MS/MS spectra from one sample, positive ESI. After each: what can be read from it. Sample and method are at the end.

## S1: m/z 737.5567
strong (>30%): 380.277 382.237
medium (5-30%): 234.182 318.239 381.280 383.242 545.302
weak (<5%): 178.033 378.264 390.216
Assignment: [M+Na]+ of C42H82O4S2; probably CCCCCCCCCCCCCCCCCCOC(=O)CCSSCCC(=O)OCCCCCCCCCCCCCCCCCC or a near isomer. (p = 0.70). RT 4.1 min.
Structure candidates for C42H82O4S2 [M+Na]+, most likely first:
  70% CCCCCCCCCCCCCCCCCCOC(=O)CCSSCCC(=O)OCCCCCCCCCCCCCCCCCC
  30% none of these

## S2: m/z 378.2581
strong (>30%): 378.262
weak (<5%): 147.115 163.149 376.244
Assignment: Tentative composition C20H37NNaO4+. This ion alone may not settle the call. RT 4.2 min.

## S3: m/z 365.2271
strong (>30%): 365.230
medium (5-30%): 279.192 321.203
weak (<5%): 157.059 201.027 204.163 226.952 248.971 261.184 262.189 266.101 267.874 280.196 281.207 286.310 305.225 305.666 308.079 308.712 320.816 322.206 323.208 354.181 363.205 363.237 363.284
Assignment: Tentative composition C19H34NaO5+. This scan alone may not settle the call. (p = 0.73). RT 8.2 min.
Assigned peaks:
  365.230 C19H34NaO5+ precursor
  281.207 C15H30NaO3+ loss of C4H4O2
  279.192 C15H28NaO3+ loss of C4H6O2

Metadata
Sample origin: Cyanobacteria
Acquired on: maXis
Preparation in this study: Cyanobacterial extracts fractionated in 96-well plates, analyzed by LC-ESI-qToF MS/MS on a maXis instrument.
Method: LC-ESI-qToF MS/MS, maXis
Dataset: Cyanobacteria
Accession: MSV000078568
